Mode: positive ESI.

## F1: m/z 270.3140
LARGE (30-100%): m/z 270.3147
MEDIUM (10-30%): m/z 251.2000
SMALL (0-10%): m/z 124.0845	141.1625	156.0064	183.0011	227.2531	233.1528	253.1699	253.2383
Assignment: Ion formula C18H40N+; adduct and structure open. This scan alone may not settle the call. Retention 9.2 min.

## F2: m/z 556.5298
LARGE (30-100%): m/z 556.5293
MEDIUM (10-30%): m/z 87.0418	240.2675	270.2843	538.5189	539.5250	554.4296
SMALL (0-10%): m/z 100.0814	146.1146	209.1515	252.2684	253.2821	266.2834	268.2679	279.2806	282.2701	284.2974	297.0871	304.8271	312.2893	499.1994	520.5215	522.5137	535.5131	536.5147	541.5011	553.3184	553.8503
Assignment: Best ion formula, uncertain: C34H70NO4+. Retention 9.4 min.

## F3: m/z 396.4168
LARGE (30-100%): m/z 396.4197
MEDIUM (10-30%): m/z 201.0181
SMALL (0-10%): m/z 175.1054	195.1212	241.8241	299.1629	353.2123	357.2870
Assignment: Best ion formula, uncertain: C26H54NO+. This scan alone may not settle the call. Retention 9.4 min.

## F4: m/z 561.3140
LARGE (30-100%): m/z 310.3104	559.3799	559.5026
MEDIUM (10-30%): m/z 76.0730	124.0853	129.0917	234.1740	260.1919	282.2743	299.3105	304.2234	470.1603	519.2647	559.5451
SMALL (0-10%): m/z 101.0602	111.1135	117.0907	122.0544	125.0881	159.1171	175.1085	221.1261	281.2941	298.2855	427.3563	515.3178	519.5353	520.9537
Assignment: Neutral losses: C3H6 to 519.2647. Low-mass fragments fit 124.0853 C6H10N3+, 117.0907 C6H13O2+. Retention 9.5 min.

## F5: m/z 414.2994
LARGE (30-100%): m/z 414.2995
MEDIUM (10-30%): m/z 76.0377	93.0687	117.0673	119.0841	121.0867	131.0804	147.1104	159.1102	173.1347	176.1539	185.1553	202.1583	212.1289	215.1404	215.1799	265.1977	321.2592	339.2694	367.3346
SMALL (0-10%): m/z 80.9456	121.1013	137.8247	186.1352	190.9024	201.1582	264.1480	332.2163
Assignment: Best ion formula, uncertain: C26H40NO3+. Retention 9.5 min.

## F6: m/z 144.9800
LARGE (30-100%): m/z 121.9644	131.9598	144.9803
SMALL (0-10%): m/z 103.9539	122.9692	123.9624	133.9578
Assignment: Likely inorganic or metal-containing ion. Confidence 0.80. Retention 9.5 min.

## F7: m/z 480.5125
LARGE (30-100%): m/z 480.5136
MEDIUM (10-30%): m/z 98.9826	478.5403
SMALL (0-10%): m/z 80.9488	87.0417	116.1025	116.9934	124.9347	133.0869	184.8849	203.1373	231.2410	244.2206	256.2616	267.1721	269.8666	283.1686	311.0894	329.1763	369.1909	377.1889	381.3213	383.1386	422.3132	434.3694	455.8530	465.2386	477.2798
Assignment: Best ion formula, uncertain: C32H66NO+. This scan alone may not settle the call. Retention 9.6 min.

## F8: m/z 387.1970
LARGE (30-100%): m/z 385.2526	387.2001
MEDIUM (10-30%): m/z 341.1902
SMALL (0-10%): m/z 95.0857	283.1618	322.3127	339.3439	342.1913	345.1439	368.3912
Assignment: Neutral losses: CH2O2 to 341.1902. Low-mass fragments fit 95.0857 C7H11+. Retention 9.6 min.

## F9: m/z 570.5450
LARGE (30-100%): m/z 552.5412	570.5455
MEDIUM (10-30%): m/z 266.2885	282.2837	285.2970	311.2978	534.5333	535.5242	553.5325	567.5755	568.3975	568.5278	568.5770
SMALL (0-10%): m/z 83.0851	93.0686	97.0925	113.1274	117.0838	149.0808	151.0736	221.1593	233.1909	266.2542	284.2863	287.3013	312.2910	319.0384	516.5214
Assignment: Low-mass fragments fit 93.0686 C7H9+, 83.0851 C6H11+. Retention 9.6 min.

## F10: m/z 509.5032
LARGE (30-100%): m/z 254.2473 [C16H32NO+]	282.2787 [C18H36NO+]	509.5036 [C32H65N2O2+ (precursor)]
MEDIUM (10-30%): m/z 253.2606 [C16H33N2+]	255.2522	271.2718 [C16H35N2O+]	281.2960	283.2868	299.3120
SMALL (0-10%): m/z 85.0998 [C6H13+]	89.0564	99.0745	133.0828	206.1105	225.2268	243.2774 [C15H35N2+]	244.8569	259.1841	310.3079 [C20H40NO+ loss of C12H25NO]	311.3195	320.9676	394.9127	443.9557	447.2583	468.4031	506.3325	507.3910	507.4279
Assignment: Best ion formula, uncertain: C32H65N2O2+. This scan alone may not settle the call. Confidence 0.78. Retention 9.7 min.
Structure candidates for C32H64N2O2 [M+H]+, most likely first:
- 0.09 N-[2-(tetradecanoylamino)ethyl]hexadecanamide, CCCCCCCCCCCCCCCC(=O)NCCNC(=O)CCCCCCCCCCCCC
- 0.03 N-[4-(tetradecanoylamino)butyl]tetradecanamide, CCCCCCCCCCCCCC(=O)NCCCCNC(=O)CCCCCCCCCCCCC
- 0.88 not listed

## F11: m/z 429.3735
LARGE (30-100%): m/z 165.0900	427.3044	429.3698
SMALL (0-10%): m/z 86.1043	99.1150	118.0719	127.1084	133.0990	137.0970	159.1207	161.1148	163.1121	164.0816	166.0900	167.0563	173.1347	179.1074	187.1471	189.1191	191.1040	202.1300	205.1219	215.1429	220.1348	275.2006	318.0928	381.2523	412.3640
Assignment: Ion formula C29H49O2+; adduct and structure open. Retention 9.7 min.

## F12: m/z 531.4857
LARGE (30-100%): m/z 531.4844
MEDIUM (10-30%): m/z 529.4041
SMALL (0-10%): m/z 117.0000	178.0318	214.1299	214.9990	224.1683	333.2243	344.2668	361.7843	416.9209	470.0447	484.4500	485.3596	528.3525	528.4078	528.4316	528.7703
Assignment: Best ion formula, uncertain: C32H64N2NaO2+. This ion alone may not settle the call. Retention 9.7 min.

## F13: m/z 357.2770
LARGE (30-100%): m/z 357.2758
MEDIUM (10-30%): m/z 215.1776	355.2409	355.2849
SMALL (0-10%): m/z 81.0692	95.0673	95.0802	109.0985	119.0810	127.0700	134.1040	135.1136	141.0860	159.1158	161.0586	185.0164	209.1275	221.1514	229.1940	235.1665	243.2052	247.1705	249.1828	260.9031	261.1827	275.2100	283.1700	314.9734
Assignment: Ion formula C24H37O2+; adduct and structure open. This scan alone may not settle the call. Retention 9.7 min.

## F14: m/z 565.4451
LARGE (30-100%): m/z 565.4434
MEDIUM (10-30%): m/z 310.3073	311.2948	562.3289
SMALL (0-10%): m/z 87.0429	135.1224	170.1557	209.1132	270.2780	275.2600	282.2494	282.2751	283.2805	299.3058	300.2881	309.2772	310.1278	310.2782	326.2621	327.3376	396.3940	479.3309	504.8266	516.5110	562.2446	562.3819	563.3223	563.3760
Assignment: Best ion formula, uncertain: C32H62NaO6+. This ion alone may not settle the call. Retention 9.7 min.

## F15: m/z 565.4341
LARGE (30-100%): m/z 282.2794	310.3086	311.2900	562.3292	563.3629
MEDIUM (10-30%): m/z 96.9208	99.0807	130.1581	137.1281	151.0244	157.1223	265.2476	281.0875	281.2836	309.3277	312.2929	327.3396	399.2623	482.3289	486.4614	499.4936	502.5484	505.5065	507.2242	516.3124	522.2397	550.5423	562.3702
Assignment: Low-mass fragments fit 130.1581 C8H20N+, 99.0807 C6H11O+. Retention 9.8 min.

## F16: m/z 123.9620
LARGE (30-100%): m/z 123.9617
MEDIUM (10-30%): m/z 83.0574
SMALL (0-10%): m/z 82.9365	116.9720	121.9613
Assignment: Likely inorganic or metal-containing ion. This scan alone may not settle the call. Confidence 0.57. Retention 9.8 min.

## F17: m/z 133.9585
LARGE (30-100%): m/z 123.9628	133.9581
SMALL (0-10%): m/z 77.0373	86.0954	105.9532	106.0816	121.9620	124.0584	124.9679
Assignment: Likely inorganic or metal-containing ion. Confidence 0.80. Retention 9.8 min.

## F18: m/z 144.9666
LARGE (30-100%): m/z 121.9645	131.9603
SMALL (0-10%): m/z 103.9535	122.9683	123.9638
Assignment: Likely inorganic or metal-containing ion. Confidence 0.80. Retention 9.9 min.

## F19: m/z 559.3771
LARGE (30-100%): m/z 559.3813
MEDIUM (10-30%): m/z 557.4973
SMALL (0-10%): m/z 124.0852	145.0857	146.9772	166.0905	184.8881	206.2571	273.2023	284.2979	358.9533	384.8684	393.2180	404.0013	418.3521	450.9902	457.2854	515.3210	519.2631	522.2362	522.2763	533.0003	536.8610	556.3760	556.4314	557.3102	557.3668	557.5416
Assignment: Low-mass fragments fit 145.0857 C7H13O3+, 124.0852 C6H10N3+. Retention 10.1 min.

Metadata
Organism: Homo sapiens
MS platform: maXis
Study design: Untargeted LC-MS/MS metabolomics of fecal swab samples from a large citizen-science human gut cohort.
Clinical group: unhealthy (not otherwise specified)
Material: feces
Extract: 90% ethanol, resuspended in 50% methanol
Dataset: AmericanGut3K dataset
